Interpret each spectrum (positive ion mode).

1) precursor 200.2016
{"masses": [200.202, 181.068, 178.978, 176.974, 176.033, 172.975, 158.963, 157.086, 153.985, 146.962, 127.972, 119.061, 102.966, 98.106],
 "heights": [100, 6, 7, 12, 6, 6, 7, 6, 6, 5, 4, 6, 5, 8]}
Ion formula probably C12H26NO+. A better scan would help confirm this. Retention time: 8.2 min.

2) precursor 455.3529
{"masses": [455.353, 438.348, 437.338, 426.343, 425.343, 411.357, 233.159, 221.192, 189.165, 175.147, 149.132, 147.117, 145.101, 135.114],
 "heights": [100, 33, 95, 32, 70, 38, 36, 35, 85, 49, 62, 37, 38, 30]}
C30H47O3+; most likely C30H46O3 as [M+H]+. No structure assigned. Retention time: 8.2 min.

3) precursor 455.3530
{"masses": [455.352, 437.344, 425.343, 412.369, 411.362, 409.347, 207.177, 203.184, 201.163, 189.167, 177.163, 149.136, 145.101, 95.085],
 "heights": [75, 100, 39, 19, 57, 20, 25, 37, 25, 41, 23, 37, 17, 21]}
Ion formula C30H47O3+; adduct and structure open. Retention time: 8.3 min.

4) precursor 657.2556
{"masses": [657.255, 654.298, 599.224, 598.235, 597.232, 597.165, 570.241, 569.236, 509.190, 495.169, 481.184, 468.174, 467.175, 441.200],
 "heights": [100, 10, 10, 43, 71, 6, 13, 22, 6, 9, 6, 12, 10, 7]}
Ion formula probably C35H37N4O9+. This ion alone may not settle the call. Retention time: 8.5 min.

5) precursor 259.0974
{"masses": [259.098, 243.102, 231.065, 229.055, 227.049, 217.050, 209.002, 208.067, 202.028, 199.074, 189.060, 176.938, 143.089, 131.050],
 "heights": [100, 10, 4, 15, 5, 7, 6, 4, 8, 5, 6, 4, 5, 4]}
Ion formula probably C15H15O4+. Retention time: 8.5 min.

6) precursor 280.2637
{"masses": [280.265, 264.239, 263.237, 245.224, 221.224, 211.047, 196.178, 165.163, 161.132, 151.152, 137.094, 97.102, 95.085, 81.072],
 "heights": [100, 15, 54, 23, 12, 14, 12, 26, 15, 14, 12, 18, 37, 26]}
A weak lead: FA 18:2 amide, C18H33NO, [M+H]+. Retention time: 8.6 min.

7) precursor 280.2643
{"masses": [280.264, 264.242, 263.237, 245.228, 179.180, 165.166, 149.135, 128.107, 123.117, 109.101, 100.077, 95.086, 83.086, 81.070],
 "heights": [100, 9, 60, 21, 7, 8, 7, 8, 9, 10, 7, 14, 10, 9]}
A weak lead: FA 18:2 amide, C18H33NO, [M+H]+. (p = 0.57). Retention time: 8.7 min.
Assigned peaks: 280.264 C18H34NO+ (precursor) | 263.237 C18H31O+ (loss of NH3) | 245.228 C18H29+ (loss of H2O + NH3) | 179.180 C13H23+ | 128.107 C7H14NO+ | 123.117 C9H15+ | 109.101 C8H13+ | 95.086 C7H11+ | 83.086 C6H11+ | 81.070 C6H9+

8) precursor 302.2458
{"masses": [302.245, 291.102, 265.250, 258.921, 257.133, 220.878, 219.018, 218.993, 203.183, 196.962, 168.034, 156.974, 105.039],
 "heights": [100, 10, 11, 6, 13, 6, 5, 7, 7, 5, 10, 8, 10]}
Ion formula probably C18H33NNaO+. This ion alone may not settle the call. Retention time: 8.7 min.

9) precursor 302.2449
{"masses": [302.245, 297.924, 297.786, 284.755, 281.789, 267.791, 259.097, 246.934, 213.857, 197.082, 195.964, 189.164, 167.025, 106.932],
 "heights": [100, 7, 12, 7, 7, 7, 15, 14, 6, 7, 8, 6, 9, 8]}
Ion formula probably C18H33NNaO+. This ion alone may not settle the call. Retention time: 8.7 min.

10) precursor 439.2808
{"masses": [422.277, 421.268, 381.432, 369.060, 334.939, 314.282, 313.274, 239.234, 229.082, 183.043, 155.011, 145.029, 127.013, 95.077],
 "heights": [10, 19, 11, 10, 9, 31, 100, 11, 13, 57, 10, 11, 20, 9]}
Ion formula probably C23H39N2O6+. (p = 0.58). Retention time: 8.7 min.
Assigned peaks: 422.277 C23H38N2O5+• | 421.268 C23H37N2O5+ (loss of H2O) | 313.274 C19H37O3+ | 229.082 C9H13N2O5+ | 183.043 C12H7O2+ | 145.029 C9H5O2+

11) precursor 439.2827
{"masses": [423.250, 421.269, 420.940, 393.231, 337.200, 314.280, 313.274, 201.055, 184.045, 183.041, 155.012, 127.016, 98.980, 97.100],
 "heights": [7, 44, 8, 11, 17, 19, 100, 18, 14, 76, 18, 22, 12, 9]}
C21H44O7P+; most likely C21H43O7P as [M+H]+. No structure assigned. A better scan would help confirm this. (p = 0.70). Retention time: 8.7 min.
Assigned peaks: 423.250 C20H40O7P+ (loss of CH4) | 313.274 C19H37O3+ | 183.041 C5H12O5P+ | 127.016 C2H8O4P+
Ranked candidates for C21H43O7P [M+H]+: CCCCCCCCCCCCCCCC(=O)OCC(O)COP(=O)(O)OCC 27% | CCCCCCCCCCCCCCCC(=O)OCC(O)COP(=O)(OC)OC 14% | not listed 59%

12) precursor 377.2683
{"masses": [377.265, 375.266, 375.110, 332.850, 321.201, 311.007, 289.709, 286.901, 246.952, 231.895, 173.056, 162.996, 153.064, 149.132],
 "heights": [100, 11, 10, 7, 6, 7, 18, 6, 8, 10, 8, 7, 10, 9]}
Ion formula probably C21H38NaO4+. This ion alone may not settle the call. Retention time: 8.7 min.

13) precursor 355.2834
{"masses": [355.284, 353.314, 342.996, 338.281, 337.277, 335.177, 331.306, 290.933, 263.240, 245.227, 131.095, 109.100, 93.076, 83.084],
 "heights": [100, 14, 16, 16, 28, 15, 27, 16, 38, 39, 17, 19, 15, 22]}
Ion formula probably C21H39O4+. Retention time: 8.9 min.

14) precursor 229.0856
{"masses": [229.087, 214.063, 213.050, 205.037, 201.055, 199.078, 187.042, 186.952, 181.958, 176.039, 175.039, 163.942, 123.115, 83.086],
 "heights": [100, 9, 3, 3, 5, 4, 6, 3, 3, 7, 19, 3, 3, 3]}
Ion formula C14H13O3+; adduct and structure open. Retention time: 9.0 min.

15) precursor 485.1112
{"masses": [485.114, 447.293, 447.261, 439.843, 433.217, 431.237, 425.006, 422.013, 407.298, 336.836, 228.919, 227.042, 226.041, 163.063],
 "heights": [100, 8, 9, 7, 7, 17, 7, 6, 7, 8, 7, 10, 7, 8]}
Ion formula probably C23H21F3N2NaO3S+. This ion alone may not settle the call. Retention time: 9.1 min.

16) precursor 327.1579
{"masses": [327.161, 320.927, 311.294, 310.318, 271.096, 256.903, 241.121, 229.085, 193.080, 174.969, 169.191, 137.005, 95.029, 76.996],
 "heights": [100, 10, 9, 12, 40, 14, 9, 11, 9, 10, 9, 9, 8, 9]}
Ion formula probably C20H23O4+. A better scan would help confirm this. Retention time: 9.1 min.

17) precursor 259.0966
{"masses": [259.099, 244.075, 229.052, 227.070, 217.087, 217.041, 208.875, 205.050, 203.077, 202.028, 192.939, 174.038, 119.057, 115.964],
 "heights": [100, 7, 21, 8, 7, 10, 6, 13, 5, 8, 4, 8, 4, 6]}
Mass differences fit CH4O to 227.070, C2H2O to 217.087. No confident formula. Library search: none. Retention time: 9.2 min.

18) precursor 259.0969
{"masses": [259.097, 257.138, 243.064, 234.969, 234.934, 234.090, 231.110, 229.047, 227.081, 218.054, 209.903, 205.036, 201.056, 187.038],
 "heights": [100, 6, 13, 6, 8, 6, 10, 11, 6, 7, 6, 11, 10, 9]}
Ion formula probably C15H15O4+. Retention time: 9.2 min.

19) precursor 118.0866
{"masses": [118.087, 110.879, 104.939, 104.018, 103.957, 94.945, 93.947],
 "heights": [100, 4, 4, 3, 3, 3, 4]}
Ion formula probably C5H12NO2+. Retention time: 9.2 min.

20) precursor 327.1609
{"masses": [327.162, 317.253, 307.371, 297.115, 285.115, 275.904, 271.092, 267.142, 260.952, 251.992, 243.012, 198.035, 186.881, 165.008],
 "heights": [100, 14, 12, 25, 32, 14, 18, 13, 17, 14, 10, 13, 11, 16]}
Mass differences fit C3H6 to 285.115. No confident formula. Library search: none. Retention time: 9.2 min.

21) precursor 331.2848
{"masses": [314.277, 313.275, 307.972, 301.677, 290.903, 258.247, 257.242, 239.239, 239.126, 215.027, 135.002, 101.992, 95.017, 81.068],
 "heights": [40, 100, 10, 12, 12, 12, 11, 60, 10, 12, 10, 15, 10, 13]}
A weak lead: MG 16:0, C19H38O4, [M+H]+. Retention time: 9.3 min.

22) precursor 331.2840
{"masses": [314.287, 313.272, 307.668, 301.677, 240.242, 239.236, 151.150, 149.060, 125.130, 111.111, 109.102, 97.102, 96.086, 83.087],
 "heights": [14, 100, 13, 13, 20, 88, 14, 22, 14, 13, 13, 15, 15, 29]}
C19H39O4+; most likely C19H38O4 as [M+H]+. No structure assigned. Retention time: 9.4 min.

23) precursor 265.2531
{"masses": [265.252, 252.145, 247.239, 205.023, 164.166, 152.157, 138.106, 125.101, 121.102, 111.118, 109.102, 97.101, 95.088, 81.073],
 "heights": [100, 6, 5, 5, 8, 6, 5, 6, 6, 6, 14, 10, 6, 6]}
Ion formula C18H33O+; adduct and structure open. Retention time: 9.4 min.

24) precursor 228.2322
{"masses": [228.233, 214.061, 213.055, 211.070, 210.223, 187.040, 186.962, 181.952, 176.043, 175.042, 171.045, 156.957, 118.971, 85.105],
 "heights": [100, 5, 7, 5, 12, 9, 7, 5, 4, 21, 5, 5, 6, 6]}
Ion formula probably C14H30NO+. Retention time: 9.4 min.

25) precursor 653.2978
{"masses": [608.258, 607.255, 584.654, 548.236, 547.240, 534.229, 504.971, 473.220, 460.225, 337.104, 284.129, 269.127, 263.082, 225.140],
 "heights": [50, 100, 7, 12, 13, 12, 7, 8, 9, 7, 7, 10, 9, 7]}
Ion formula probably C37H41N4O7+. (p = 0.75). Retention time: 9.5 min.
Assigned peaks: 607.255 C35H35N4O6+ (loss of C2H6O) | 534.229 C34H32NO5+ | 473.220 C27H29N4O4+ | 460.225 C27H30N3O4+ | 337.104 C15H17N2O7+ | 284.129 C17H18NO3+ | 263.082 C16H11N2O2+

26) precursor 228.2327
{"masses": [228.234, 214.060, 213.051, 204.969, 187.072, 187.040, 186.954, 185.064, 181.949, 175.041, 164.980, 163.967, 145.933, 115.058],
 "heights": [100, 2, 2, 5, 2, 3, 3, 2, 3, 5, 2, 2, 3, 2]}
Ion formula probably C14H30NO+. A better scan would help confirm this. Retention time: 9.5 min.

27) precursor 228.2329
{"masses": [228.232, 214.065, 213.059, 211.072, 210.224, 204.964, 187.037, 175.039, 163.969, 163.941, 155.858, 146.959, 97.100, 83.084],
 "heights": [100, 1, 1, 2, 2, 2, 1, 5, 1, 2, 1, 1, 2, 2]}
Ion formula probably C14H30NO+. A better scan would help confirm this. Retention time: 9.5 min.

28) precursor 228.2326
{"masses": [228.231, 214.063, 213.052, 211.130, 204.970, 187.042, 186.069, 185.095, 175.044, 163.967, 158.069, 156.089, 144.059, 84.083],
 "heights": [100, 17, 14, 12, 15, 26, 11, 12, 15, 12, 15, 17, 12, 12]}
Ion formula probably C14H30NO+. A better scan would help confirm this. Some main peaks are unassigned, so the spectrum may be mixed. Retention time: 9.5 min.

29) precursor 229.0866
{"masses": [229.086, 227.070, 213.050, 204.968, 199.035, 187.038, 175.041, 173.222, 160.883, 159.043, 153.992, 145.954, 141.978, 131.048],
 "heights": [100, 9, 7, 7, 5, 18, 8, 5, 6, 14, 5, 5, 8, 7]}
Ion formula probably C14H13O3+. Retention time: 9.6 min.

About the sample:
Organism or sample type: Citrus sinensis
Instrument: maXis 4G
Study design: Citrus trees in groves affected by huanglongbing (HLB, citrus greening) were sampled for leaves, roots and budwood, and extracted with ethanol for untargeted metabolomics. The design compares tissues and disease ratings across rootstocks, scions and groves.
Preparation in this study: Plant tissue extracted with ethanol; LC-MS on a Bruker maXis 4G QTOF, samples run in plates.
This injection: health: Sick; material: Budwood; strain: Valencia; genotype: rootstock: Swingle; hlb disease rating: 4
Data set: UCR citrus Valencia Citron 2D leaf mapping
